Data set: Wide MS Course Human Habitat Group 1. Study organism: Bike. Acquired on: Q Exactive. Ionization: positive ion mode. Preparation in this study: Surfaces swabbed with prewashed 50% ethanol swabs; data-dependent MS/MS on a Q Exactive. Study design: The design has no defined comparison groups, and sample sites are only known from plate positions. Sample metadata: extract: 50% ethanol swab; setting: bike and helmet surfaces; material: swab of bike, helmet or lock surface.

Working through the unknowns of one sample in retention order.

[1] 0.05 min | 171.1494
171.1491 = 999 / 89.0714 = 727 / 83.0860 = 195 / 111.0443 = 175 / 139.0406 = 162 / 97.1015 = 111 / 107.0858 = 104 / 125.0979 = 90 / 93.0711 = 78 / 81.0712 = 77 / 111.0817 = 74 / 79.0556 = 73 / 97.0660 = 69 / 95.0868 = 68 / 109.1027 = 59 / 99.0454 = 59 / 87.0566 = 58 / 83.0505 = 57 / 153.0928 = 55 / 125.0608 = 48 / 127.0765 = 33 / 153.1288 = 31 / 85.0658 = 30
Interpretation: Likely formula C9H18N2O ([M+H]+, ion C9H19N2O+).
Ranked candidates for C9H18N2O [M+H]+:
- 3-Cyclohexyl-1,1-dimethylurea, CN(C)C(=O)NC1CCCCC1, p=0.24
- 1-Cyclohexyl-3-ethylurea, CCNC(=O)NC1CCCCC1, p=0.05
- none of these, p=0.71

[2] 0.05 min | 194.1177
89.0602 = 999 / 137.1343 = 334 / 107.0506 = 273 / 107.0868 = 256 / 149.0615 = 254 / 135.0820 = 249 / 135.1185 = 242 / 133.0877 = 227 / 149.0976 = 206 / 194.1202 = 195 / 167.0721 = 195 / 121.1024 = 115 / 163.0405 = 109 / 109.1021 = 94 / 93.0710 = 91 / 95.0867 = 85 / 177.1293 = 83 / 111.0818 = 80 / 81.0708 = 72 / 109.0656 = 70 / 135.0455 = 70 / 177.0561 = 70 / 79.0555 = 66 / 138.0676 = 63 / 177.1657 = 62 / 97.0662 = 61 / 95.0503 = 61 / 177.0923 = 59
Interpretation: The ion is C11H16NO2+.

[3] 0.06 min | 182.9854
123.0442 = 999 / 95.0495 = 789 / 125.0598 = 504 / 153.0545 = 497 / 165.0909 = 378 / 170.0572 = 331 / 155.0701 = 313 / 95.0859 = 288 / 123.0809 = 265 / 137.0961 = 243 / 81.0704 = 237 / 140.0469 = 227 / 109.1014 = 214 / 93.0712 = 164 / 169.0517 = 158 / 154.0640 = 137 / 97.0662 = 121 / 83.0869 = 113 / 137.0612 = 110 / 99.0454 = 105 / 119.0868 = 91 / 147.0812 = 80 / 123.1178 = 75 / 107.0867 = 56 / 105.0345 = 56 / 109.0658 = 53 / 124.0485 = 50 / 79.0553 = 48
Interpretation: Likely inorganic or metal-containing ion. This scan alone may not settle the call.

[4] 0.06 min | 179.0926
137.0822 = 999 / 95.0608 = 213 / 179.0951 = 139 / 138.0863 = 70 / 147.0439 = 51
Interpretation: Mass differences fit C2H2O to 137.0822. Peaks explained: 137.0822 C6H9N4+, 95.0608 C5H7N2+. Likely formula C8H10N4O ([M+H]+, ion C8H11N4O+).

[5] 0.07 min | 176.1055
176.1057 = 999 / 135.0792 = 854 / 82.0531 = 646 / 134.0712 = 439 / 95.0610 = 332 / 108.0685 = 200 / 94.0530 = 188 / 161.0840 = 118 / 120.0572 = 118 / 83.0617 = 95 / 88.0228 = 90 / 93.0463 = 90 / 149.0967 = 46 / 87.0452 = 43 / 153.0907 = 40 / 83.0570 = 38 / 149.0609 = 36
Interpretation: Low-mass fragments fit 134.0712 C7H8N3+.

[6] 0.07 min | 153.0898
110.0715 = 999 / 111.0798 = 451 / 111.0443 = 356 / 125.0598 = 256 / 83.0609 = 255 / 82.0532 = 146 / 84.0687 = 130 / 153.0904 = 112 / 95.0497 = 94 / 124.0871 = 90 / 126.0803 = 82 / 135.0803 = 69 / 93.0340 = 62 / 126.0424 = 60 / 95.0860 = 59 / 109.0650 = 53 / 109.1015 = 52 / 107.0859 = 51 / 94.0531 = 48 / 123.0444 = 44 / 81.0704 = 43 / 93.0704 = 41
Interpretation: Mass differences fit C2H4 to 125.0598, C2H2O to 111.0798, C3H6 to 111.0443. Low-mass fragments fit 125.0598 C7H9O2+, 124.0871 C6H10N3+, 111.0443 C6H7O2+, 110.0715 C5H8N3+, 95.0860 C7H11+, 95.0497 C6H7O+, 93.0340 C6H5O+, 83.0609 C4H7N2+. Possible markers: 110.0715 (histidine immonium).

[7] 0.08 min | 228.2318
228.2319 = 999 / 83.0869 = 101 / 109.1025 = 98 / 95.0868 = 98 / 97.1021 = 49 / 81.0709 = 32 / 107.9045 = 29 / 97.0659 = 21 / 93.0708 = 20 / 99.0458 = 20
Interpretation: Assigned ions: 97.1021 C7H13+, 97.0659 C6H9O+, 81.0709 C6H9+. Best ion formula, uncertain: C14H30NO+.

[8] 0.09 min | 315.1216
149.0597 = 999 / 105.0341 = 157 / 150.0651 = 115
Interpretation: [M+H]+ of C18H18O5; probably Diethylene glycol dibenzoate, O=C(OCCOCCOC(=O)c1ccccc1)c1ccccc1 or a near isomer.
Ranked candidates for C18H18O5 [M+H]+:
- Diethylene glycol dibenzoate, O=C(OCCOCCOC(=O)c1ccccc1)c1ccccc1, p=0.42
- none of these, p=0.58

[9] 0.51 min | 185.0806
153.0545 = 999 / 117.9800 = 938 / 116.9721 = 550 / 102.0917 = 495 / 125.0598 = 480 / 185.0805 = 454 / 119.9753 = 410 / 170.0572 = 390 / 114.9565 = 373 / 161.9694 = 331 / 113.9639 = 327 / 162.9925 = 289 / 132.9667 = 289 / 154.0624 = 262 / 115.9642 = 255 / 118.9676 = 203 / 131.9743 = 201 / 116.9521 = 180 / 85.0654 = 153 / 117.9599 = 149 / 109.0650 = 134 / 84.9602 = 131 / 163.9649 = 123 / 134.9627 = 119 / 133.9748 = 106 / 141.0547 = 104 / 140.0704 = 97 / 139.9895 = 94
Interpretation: Mass differences fit CH4O to 153.0545, C2H4O2 to 125.0598. Main product ions: 153.0545 C8H9O3+, 125.0598 C7H9O2+. Likely formula C9H12O4 ([M+H]+, ion C9H13O4+). Some main peaks are unassigned, so the spectrum may be mixed.

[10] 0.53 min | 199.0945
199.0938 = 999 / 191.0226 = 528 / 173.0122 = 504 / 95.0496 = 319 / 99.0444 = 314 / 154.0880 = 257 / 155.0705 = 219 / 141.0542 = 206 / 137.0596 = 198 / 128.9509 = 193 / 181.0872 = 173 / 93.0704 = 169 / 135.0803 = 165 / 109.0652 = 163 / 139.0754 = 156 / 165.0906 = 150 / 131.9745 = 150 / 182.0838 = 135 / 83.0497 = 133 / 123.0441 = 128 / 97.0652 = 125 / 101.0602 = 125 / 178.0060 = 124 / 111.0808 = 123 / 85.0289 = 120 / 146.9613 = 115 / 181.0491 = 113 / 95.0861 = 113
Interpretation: Low-mass fragments fit 155.0705 C8H11O3+, 123.0441 C7H7O2+, 101.0602 C5H9O2+.

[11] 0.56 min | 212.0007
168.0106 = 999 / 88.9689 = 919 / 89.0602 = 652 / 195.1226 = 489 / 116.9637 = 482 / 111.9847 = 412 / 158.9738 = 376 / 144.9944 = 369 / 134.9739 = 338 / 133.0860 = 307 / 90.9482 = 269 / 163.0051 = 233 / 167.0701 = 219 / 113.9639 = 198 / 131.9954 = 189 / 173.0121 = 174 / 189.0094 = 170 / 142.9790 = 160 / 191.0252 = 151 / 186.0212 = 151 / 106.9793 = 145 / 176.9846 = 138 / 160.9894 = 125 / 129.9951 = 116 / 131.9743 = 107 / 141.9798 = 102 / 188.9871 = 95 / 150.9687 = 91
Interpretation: Likely iron adduct ion: FeC7H10NO3+.

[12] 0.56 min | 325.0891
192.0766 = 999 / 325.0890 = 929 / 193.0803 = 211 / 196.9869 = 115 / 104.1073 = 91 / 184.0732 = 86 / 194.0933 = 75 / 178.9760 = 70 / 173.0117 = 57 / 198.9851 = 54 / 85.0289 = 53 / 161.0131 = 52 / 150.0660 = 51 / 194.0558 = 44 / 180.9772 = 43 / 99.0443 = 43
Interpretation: Best ion formula, uncertain: C13H18NaO8+.

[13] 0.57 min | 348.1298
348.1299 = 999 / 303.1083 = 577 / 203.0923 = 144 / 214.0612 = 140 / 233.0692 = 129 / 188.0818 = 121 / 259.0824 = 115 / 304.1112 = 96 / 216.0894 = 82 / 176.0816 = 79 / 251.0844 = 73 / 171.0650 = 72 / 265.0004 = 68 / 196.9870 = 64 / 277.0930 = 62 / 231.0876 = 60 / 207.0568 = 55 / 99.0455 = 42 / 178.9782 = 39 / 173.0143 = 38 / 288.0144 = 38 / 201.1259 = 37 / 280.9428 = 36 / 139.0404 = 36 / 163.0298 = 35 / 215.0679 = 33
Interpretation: Mass differences fit CH3NO to 303.1083. [M+H]+ of C15H17N5O5; probably Kinetin Riboside, OCC1OC(n2cnc3c(NCc4ccco4)ncnc32)C(O)C1O or a near isomer.
Ranked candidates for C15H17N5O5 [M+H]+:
- Kinetin Riboside, OCC1OC(n2cnc3c(NCc4ccco4)ncnc32)C(O)C1O, p=0.46
- CC#Cc1nc(N)c2c(C(N)=O)cn(C3OC(CO)C(O)C3O)c2n1, p=0.06
- none of these, p=0.48

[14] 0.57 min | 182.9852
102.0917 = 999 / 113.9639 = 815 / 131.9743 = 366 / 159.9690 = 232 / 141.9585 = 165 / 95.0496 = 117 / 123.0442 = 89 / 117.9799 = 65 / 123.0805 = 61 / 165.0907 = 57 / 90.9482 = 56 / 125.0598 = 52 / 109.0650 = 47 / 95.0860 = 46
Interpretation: Likely iron adduct ion: FeC5H7N2O2+.

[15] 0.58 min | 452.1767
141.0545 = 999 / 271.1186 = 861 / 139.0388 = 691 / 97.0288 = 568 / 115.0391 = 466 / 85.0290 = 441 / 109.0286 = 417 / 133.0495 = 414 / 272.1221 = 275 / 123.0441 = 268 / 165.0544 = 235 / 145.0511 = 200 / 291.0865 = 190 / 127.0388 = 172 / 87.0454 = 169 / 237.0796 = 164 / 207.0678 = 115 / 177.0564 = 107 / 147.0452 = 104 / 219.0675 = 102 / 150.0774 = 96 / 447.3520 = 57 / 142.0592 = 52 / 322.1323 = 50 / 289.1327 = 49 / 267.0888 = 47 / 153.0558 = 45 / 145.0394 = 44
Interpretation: Peaks explained: 271.1186 C13H19O6+, 141.0545 C7H9O3+. [M+NH4]+ of C18H26O12; a weak lead is COc1cc(OC2OC(COC3OCC(O)(CO)C3O)C(O)C(O)C2O)ccc1O or something close to it.

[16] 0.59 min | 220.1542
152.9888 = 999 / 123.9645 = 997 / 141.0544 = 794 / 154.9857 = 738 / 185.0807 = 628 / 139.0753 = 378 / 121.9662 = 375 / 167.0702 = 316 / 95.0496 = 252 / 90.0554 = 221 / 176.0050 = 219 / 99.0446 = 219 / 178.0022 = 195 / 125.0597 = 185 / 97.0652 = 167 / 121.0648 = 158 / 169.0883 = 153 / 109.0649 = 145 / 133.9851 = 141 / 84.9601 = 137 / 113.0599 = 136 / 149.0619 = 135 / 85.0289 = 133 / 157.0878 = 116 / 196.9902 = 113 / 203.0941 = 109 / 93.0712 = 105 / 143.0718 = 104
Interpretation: Best ion formula, uncertain: C10H22NO4+. Some main peaks are unassigned, so the spectrum may be mixed.

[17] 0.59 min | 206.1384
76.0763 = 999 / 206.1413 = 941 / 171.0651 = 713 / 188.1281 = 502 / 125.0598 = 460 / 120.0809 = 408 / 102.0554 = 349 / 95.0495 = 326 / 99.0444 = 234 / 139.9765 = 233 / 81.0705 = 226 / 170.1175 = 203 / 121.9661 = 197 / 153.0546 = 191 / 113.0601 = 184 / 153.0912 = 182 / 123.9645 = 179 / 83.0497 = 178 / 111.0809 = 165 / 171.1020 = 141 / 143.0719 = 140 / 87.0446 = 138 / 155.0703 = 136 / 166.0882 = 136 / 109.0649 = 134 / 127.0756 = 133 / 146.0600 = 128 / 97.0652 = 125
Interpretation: Mass differences fit H2O to 188.1281, H2O + NH3 to 171.1020, 2 H2O to 170.1175. Low-mass fragments fit 102.0554 C4H8NO2+, 87.0446 C4H7O2+, 76.0763 C3H10NO+.

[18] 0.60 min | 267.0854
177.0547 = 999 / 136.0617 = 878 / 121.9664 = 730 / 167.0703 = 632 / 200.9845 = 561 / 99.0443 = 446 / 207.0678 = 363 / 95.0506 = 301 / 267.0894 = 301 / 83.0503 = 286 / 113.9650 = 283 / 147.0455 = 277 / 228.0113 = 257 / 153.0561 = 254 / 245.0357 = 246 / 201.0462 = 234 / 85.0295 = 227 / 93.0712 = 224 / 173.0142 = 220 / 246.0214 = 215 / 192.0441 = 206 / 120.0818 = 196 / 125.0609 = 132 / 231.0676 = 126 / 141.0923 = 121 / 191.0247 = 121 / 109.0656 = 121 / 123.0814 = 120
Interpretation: Low-mass fragments fit 136.0617 C5H6N5+, 99.0443 C5H7O2+. Possible markers: 136.0617 (protonated adenine).

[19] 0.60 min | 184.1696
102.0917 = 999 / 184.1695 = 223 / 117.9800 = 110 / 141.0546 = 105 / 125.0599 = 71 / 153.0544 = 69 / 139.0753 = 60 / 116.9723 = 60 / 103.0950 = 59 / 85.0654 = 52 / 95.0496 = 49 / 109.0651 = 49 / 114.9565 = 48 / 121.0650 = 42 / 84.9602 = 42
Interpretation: Likely formula C11H21NO ([M+H]+, ion C11H22NO+).
